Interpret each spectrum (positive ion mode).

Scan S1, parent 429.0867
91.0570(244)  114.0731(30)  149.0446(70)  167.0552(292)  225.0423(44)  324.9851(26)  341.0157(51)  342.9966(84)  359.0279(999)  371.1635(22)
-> Reads as siloxane background ion. Observed at 1206 s.

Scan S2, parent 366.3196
57.0702(156)[C4H9+]  57.9876(79)  59.0494(999)[C3H7O+]  69.0282(72)  73.0644(895)[C4H9O+]  85.1012(154)[C6H13+]  97.1014(107)[C7H13+]  115.1112(594)[C7H15O+]  131.0706(99)[C6H11O3+]  131.1063(470)[C7H15O2+]  132.0391(72)  156.1385(119)[C9H18NO+]  159.1381(206)[C9H19O2+]  191.1646(142)[C10H23O3+]  193.7968(71)  222.0754(74)  334.2757(131)  359.9981(118)
-> Best ion formula, uncertain: C19H44NO5+. Class: Organooxygen compounds. Observed at 1217 s.

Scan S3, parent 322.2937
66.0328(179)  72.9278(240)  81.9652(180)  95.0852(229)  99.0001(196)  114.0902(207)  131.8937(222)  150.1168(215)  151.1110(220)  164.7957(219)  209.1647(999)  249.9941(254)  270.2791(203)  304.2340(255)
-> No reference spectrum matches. No confident formula. Small ions: 95.0852 C7H11+. Observed at 1217 s.

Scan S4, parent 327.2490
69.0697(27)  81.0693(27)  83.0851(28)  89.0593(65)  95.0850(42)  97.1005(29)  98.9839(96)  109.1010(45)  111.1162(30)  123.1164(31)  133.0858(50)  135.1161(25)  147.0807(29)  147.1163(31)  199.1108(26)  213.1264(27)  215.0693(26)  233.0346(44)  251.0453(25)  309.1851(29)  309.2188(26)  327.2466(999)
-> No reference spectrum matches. No confident formula. Small ions: 133.0858 C6H13O3+, 123.1164 C9H15+, 111.1162 C8H15+, 109.1010 C8H13+, 97.1005 C7H13+, 95.0850 C7H11+, 89.0593 C4H9O2+, 83.0851 C6H11+, 81.0693 C6H9+, 69.0697 C5H9+. Observed at 1218 s.

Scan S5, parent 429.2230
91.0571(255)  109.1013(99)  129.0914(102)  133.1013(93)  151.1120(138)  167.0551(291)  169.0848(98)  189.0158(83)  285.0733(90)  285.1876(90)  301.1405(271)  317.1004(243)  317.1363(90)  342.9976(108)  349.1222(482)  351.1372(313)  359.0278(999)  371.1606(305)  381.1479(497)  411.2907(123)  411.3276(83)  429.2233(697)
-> Reads as metal adduct ion. Observed at 1223 s.

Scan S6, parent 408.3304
57.0696(36)  59.0488(36)  71.0853(48)[C5H11+]  85.1009(54)[C6H13+]  87.0436(36)  89.0594(82)  103.0749(30)  117.0543(999)[C5H9O3+]  147.1012(23)  161.0805(32)  163.0963(100)[C7H15O4+]  171.1376(70)[C10H19O2+]  223.1171(113)[C9H19O6+]  390.2862(22)
-> [M+NH4]+ of C21H42O6; probably methyl 2-[2-[2-(2-dodecoxyethoxy)ethoxy]ethoxy]acetate, CCCCCCCCCCCCOCCOCCOCCOCC(=O)OC or a near isomer. Class: Carboxylic acids and derivatives. Observed at 1228 s.
Structure candidates for C21H42O6 [M+NH4]+, most likely first: methyl 2-[2-[2-(2-dodecoxyethoxy)ethoxy]ethoxy]acetate, CCCCCCCCCCCCOCCOCCOCCOCC(=O)OC: 0.72; not listed: 0.28

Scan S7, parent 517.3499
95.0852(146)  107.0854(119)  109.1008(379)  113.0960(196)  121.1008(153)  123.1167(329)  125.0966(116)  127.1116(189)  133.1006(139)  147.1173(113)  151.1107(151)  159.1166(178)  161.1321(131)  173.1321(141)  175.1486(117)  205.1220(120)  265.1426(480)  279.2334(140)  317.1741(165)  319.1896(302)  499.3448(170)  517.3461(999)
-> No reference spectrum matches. Candidate ion formulas, none certain: C31H49O6+ (78% of fragment height). Assuming C31H49O6+: fragments: 319.1896 C19H27O4+, 317.1741 C19H25O4+, 265.1426 C15H21O4+, 205.1220 C13H17O2+, 175.1486 C13H19+, 173.1321 C13H17+, 161.1321 C12H17+, 159.1166 C12H15+, 151.1107 C10H15O+, 147.1173 C11H15+, 133.1006 C10H13+, 127.1116 C8H15O+, 125.0966 C8H13O+, 123.1167 C9H15+, 121.1008 C9H13+, 113.0960 C7H13O+, 109.1008 C8H13+, 107.0854 C8H11+, 95.0852 C7H11+. Observed at 1232 s.

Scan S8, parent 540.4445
57.0700(84)[C4H9+]  71.0852(154)[C5H11+]  73.0648(51)[C4H9O+]  83.0854(63)[C6H11+]  85.1010(173)[C6H13+]  89.0594(999)  102.0546(62)  107.0702(88)[C4H11O3+]  111.1174(47)[C8H15+]  117.0910(65)[C6H13O2+]  130.0860(50)  133.0857(843)  145.1009(54)[C11H13+]  151.1121(45)[C10H15O+]  153.1282(32)  157.1005(53)[C12H13+]  159.1169(58)[C12H15+]  177.1125(183)  327.2033(49)  397.3463(57)  412.2764(45)  522.5217(65)
-> Tentatively CCCCCCCCCCCCCCOCCOCCOCCOCCOCCOCCOCCO or a related isomer (C28H58O8, [M+NH4]+). Observed at 1233 s.
Structure candidates for C28H58O8 [M+NH4]+, most likely first: CCCCCCCCCCCCCCOCCOCCOCCOCCOCCOCCOCCO: 0.51; not listed: 0.49

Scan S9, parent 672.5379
86.0963(40)  104.1066(999)[C5H14NO+]  132.1016(350)[C6H14NO2+]  178.1072(76)[C7H16NO4+]  184.0736(60)  444.3296(80)[C24H46NO6+]  462.3445(27)  672.5393(806)[C38H74NO8+ (precursor)]
-> Likely formula C38H73NO8 ([M+H]+, ion C38H74NO8+). Observed at 1243 s.

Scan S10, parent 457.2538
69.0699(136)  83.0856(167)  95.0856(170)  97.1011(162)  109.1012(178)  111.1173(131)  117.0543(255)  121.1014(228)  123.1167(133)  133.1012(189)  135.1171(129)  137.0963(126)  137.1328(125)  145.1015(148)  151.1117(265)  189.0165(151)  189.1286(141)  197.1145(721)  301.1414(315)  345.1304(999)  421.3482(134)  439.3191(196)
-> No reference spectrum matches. No confident formula. Small ions: 151.1117 C10H15O+, 137.0963 C9H13O+, 133.1012 C10H13+, 123.1167 C9H15+, 121.1014 C9H13+, 117.0543 C5H9O3+, 109.1012 C8H13+, 97.1011 C7H13+, 95.0856 C7H11+, 83.0856 C6H11+, 69.0699 C5H9+. Observed at 1248 s.

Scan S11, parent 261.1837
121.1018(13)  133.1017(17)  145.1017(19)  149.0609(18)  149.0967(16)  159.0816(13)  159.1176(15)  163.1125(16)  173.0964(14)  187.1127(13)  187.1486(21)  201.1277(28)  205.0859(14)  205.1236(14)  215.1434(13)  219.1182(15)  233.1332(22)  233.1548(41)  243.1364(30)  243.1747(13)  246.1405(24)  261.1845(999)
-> Best ion formula, uncertain: C17H25O2+. Observed at 1252 s.

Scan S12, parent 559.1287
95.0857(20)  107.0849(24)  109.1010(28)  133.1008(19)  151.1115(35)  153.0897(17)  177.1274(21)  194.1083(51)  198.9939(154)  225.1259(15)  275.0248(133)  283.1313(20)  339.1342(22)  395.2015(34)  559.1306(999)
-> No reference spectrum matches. No confident formula. Small ions: 151.1115 C10H15O+, 133.1008 C10H13+, 109.1010 C8H13+, 107.0849 C8H11+, 95.0857 C7H11+. Observed at 1255 s.

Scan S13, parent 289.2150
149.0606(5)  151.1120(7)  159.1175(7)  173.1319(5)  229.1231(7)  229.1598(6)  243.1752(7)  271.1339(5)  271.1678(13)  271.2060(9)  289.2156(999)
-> Best ion formula, uncertain: C19H29O2+. Observed at 1257 s.

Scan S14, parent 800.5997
86.0961(40)[C5H12N+]  104.1066(999)[C5H14NO+]  105.1098(50)  132.1016(357)[C6H14NO2+]  133.1053(26)  178.1069(68)[C7H16NO4+]  472.3632(28)  800.6018(154)[C48H82NO8+ (precursor)]
-> Best ion formula, uncertain: C48H82NO8+. Observed at 1260 s.

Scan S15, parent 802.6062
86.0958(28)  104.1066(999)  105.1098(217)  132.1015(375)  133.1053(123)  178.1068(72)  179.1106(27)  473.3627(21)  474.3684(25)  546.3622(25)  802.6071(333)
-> Best ion formula, uncertain: C48H82NO8+. Observed at 1263 s.

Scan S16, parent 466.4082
65.9209(87)  71.0857(294)[C5H11+]  85.1012(232)[C6H13+]  87.0444(100)[C4H7O2+]  89.0593(999)  103.0388(173)[C4H7O3+]  107.0703(125)[C4H11O3+]  121.1011(94)[C9H13+]  133.0858(703)  151.0976(151)  153.0545(99)  154.0587(97)  177.1116(90)  185.1150(490)  186.1189(139)  239.1494(301)[C10H23O6+]  241.8181(99)  327.3052(94)  346.0739(99)  363.9503(92)  400.8831(99)  418.3686(93)
-> Likely formula C25H52O6 ([M+NH4]+, ion C25H56NO6+). Class: Organooxygen compounds. A better scan would help confirm this. Observed at 1264 s.
Structure candidates for C25H52O6 [M+NH4]+, most likely first: CCCCCCCCCCCCCCCOCCOCCOCCOCCOCCO: 0.48; not listed: 0.52

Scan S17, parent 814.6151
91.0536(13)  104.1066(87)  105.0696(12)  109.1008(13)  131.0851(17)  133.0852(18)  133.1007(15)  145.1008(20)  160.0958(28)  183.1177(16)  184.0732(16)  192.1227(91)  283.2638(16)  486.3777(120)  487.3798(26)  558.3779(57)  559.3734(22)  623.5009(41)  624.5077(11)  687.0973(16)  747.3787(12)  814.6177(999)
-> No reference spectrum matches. No confident formula. Small ions: 145.1008 C11H13+, 133.1007 C10H13+, 133.0852 C6H13O3+, 131.0851 C10H11+, 109.1008 C8H13+, 105.0696 C8H9+, 104.1066 C5H14NO+, 91.0536 C7H7+. Observed at 1294 s.

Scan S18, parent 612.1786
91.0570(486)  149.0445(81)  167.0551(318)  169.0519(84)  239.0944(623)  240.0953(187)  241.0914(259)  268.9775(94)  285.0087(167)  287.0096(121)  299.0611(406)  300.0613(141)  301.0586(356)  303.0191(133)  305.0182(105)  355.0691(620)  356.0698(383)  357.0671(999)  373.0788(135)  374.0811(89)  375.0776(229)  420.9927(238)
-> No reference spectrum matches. No confident formula. Small ions: 149.0445 C5H9O5+. Observed at 1303 s.

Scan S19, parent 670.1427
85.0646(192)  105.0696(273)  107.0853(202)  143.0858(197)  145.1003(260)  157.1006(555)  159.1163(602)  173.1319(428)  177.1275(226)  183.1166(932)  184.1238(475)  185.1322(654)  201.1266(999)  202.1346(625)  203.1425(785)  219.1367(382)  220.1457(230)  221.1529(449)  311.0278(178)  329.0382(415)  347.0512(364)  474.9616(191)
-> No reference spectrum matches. No confident formula. Small ions: 173.1319 C13H17+, 159.1163 C12H15+, 157.1006 C12H13+, 107.0853 C8H11+, 105.0696 C8H9+, 85.0646 C5H9O+. Observed at 1306 s.

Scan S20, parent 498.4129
81.0700(42)[C6H9+]  97.1012(33)  101.0592(124)[C5H9O2+]  105.0331(147)[C7H5O+]  107.0858(49)[C8H11+]  109.1012(61)[C8H13+]  123.0441(26)  127.1121(61)[C8H15O+]  151.1123(45)[C10H15O+]  163.0749(999)[C10H11O2+]  191.1071(31)  200.2012(28)  222.1127(52)[C12H16NO3+]  245.2268(70)[C18H29+]  263.2345(85)  281.2487(57)  299.2558(89)  314.7963(25)  333.2075(25)  387.8789(34)  406.3715(24)  447.1504(26)
-> Best ion formula, uncertain: C29H56NO5+. Observed at 1315 s.

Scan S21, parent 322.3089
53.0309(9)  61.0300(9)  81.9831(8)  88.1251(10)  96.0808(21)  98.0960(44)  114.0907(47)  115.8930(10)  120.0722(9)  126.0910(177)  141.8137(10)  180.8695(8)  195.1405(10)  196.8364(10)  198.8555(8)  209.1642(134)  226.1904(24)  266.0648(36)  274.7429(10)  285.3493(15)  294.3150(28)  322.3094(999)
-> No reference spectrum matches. No confident formula. Neutral losses: CO to 294.3150. Small ions: 126.0910 C7H12NO+, 114.0907 C6H12NO+, 98.0960 C6H12N+, 96.0808 C6H10N+. Observed at 1316 s.

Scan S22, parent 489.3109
89.0593(53)  133.0849(46)  151.1110(31)  167.0544(26)  265.0620(31)  321.1245(236)[C17H22O4P+]  377.1867(999)[C21H30O4P+]  418.9931(61)  433.2501(94)[C25H38O4P+ (loss of C4H8)]
-> Likely formula C29H45O4P ([M+H]+, ion C29H46O4P+). Observed at 1318 s.
Structure candidates for C29H45O4P [M+H]+, most likely first: bis(2,4-ditert-butylphenyl) methyl phosphate, COP(=O)(Oc1ccc(C(C)(C)C)cc1C(C)(C)C)Oc1ccc(C(C)(C)C)cc1C(C)(C)C: 0.37; not listed: 0.63

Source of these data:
Source given for the study: environmental samples
Instrument: LTQ Orbitrap Elite
Run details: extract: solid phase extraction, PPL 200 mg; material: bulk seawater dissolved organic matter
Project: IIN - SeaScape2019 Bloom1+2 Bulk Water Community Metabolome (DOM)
